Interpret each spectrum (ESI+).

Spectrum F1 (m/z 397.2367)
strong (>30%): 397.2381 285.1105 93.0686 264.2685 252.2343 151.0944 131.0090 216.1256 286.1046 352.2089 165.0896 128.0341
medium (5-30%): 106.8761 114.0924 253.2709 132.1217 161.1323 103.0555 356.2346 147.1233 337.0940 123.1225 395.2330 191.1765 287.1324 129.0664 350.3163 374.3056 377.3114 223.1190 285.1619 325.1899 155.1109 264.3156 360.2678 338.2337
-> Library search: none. No confident formula. Small ions: 161.1323 C12H17+, 147.1233 C5H15N4O+, 128.0341 C5H6NO3+, 114.0924 C6H12NO+, 103.0555 C8H7+. Retention time: 482 s.

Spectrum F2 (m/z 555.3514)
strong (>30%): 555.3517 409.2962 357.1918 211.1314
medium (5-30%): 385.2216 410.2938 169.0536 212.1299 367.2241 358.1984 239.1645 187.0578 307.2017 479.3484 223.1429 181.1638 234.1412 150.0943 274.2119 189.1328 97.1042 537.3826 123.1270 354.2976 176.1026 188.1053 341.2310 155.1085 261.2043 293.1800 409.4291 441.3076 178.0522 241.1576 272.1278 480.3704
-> Tentatively CCCCCCCCCC(CC(=O)O)OC(=O)CC(CCCCCCC)OC1OC(C)C(O)C(O)C1O or a related isomer (C28H52O9, [M+Na]+). Class: Fatty Acyls. A better scan would help confirm this. (p = 0.51). Retention time: 487 s.
Annotated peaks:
  m/z 555.3517 C28H52NaO9+ precursor
  m/z 441.3076 C21H45O9+
  m/z 409.2962 C24H41O5+
  m/z 357.1918 C18H29O7+
  m/z 261.2043 C14H29O4+
  m/z 239.1645 C14H23O3+
  m/z 187.0578 C6H12NaO5+
Possible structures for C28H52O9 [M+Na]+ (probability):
  0.36 CCCCCCCCCC(CC(=O)O)OC(=O)CC(CCCCCCC)OC1OC(C)C(O)C(O)C1O
  0.13 CCCCCCCCCC(CC(=O)OC(CCCCCCC)CC(=O)O)OC1OC(C)C(O)C(O)C1O
  0.51 none of these

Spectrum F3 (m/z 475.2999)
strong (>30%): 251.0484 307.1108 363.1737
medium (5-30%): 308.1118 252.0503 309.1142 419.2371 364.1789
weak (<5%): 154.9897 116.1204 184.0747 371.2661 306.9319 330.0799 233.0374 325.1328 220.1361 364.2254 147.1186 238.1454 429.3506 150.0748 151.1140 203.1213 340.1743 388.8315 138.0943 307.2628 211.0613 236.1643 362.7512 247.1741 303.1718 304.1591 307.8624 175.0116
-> Ion formula probably C28H44O4P+. Retention time: 487 s.

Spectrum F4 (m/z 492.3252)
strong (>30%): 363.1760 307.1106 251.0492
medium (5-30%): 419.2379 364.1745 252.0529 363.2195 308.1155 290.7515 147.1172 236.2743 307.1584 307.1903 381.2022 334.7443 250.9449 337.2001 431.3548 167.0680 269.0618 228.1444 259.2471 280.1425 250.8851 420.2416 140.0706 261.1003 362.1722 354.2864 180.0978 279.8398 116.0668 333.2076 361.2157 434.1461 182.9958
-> Ion formula probably C30H42N3O3+. A better scan would help confirm this. Much of the strong signal is not assigned to this ion. Retention time: 489 s.

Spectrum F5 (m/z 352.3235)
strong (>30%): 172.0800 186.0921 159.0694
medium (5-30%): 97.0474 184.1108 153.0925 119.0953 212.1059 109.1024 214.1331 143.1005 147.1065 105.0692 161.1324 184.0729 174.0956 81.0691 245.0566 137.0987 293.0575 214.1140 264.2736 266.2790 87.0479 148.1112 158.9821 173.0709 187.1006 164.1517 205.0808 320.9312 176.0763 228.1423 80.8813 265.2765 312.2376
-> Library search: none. No confident formula. Small ions: 109.1024 C8H13+. Retention time: 491 s.

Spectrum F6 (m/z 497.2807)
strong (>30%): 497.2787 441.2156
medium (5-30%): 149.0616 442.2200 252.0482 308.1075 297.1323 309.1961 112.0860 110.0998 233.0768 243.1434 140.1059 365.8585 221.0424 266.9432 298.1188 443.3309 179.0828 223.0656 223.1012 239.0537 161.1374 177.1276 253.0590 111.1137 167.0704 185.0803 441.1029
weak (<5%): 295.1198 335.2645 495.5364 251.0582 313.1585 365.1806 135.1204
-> Ion formula probably C28H43NaO4P+. Another ion of the same compound would help confirm this. Retention time: 493 s.

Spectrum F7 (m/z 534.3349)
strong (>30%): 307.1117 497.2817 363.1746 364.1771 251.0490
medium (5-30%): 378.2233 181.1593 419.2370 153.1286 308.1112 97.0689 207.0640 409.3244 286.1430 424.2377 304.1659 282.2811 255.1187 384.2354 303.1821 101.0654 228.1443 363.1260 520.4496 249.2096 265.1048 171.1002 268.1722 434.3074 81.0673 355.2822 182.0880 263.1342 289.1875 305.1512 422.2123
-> Composition C30H49NO5P+; not identified further. A better scan would help confirm this. (p = 0.92). Retention time: 493 s.
Annotated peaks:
  m/z 434.3074 C29H40NO2+
  m/z 422.2123 C22H33NO5P+
  m/z 384.2354 C27H30NO+
  m/z 363.1746 C20H28O4P+
  m/z 307.1117 C16H20O4P+
  m/z 305.1512 C14H26O5P+
  m/z 304.1659 C14H27NO4P+
  m/z 282.2811 C18H36NO+
  m/z 255.1187 C20H15+
  m/z 181.1593 C12H21O+
  m/z 153.1286 C10H17O+

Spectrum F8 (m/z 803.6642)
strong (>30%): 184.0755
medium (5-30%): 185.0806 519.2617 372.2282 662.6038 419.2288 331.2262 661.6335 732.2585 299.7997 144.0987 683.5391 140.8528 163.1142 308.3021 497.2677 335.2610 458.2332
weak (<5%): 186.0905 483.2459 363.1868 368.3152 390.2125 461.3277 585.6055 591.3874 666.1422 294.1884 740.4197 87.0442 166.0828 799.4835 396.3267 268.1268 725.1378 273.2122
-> Ion formula probably C45H92N2O7P+. (p = 0.82). Retention time: 495 s.
Annotated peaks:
  m/z 661.6335 C39H86N2O3P+
  m/z 419.2288 C19H36N2O6P+
  m/z 372.2282 C19H35NO4P+
  m/z 368.3152 C22H42NO3+
  m/z 331.2262 C21H31O3+
  m/z 184.0755 C12H10NO+
  m/z 87.0442 C4H7O2+

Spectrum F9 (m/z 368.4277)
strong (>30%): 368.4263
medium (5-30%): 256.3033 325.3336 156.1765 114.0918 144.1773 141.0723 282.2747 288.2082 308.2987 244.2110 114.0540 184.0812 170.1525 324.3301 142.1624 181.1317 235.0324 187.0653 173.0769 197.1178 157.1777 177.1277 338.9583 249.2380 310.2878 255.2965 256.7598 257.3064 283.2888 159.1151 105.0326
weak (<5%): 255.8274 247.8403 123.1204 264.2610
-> Ion formula probably C25H54N+. Retention time: 496 s.

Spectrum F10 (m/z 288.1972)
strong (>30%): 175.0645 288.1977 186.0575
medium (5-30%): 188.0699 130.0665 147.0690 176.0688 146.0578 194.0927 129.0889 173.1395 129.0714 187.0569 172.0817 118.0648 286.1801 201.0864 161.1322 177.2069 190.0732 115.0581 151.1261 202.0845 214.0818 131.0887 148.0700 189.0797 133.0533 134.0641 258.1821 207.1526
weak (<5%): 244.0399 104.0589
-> Composition C18H26NO2+; not identified further. A better scan would help confirm this. Much of the strong signal is not assigned to this ion. Retention time: 502 s.

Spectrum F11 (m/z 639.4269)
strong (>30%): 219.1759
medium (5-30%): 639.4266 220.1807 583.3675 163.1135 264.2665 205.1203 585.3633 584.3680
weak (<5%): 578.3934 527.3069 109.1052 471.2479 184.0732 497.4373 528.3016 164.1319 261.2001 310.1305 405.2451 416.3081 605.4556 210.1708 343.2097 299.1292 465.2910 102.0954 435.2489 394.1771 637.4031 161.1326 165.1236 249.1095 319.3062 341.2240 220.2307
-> Ion formula probably C39H59O7+. Another ion of the same compound would help confirm this. (p = 0.66). Retention time: 512 s.
Annotated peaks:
  m/z 639.4266 C39H59O7+ precursor
  m/z 583.3675 C35H51O7+ (loss of C4H8)
  m/z 219.1759 C15H23O+

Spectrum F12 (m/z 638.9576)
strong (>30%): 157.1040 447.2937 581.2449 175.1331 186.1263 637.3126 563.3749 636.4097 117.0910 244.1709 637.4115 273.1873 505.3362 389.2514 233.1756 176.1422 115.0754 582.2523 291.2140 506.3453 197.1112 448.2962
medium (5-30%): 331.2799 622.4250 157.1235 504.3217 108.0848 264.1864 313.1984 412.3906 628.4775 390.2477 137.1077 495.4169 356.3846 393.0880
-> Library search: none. No confident formula. Small ions: 157.1235 C9H17O2+, 137.1077 C8H13N2+. Retention time: 520 s.

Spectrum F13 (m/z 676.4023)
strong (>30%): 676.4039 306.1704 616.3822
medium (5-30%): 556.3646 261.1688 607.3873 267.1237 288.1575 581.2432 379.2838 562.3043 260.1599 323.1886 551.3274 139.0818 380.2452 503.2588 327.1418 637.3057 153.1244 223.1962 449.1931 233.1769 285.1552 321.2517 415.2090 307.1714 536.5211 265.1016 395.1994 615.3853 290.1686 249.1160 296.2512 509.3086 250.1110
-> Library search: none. No confident formula. Neutral losses: C2H4O2 to 616.3822. Retention time: 520 s.

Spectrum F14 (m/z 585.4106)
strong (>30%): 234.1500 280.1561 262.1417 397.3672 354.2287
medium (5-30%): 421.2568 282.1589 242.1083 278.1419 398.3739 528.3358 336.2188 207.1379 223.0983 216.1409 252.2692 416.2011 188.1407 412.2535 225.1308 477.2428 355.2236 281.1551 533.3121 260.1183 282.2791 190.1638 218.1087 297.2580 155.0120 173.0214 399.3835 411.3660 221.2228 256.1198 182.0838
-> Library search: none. Ranked ion formulas (unconfirmed): C31H57N2O8+ (score 0.17, explains 84%). Retention time: 522 s.

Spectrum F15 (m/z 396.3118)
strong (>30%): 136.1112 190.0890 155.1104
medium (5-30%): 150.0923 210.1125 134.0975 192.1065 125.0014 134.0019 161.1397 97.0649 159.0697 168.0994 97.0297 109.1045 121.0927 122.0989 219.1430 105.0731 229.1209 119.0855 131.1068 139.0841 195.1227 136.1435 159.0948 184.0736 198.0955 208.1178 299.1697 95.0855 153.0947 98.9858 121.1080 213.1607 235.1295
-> Ion formula probably C23H42NO4+. Much of the strong signal is not assigned to this ion. Retention time: 524 s.

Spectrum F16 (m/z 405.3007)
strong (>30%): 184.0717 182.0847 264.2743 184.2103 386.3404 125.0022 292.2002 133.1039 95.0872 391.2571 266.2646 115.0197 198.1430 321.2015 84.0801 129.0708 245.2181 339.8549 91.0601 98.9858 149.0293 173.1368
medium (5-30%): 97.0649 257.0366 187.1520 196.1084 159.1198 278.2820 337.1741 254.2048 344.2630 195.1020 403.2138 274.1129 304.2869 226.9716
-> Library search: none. No confident formula. Small ions: 129.0708 C10H9+, 84.0801 C5H10N+. Retention time: 525 s.

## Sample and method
Source given for the study: Homo sapiens
Acquired on: maXis
Preparation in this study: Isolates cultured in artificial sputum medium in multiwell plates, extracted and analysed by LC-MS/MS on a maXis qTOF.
Medium: artificial sputum medium
Material: culture
Dataset: CF Strains ASM Media
